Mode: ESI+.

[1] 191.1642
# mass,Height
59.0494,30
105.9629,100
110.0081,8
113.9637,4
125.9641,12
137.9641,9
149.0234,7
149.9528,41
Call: C10H23O3+; most likely C10H22O3 as [M+H]+. No structure assigned. Some main peaks are unassigned, so the spectrum may be mixed. Elutes at 864 s.

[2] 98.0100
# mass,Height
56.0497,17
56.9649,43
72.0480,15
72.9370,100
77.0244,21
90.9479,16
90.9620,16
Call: Likely inorganic or metal-containing ion. Elutes at 864 s.

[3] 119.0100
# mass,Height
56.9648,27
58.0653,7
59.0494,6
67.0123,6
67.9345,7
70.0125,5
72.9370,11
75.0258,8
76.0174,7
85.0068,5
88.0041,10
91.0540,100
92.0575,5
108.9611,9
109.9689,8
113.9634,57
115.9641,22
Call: Formula: undetermined. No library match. Elutes at 863 s.

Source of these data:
The study covers: Bacteria, Fungi
Instrument: Q Exactive Plus
Run details: extract: 50% methanol soak; method: reverse phase LC-MS/MS, Q Exactive Plus; material: wood shavings extract
Study: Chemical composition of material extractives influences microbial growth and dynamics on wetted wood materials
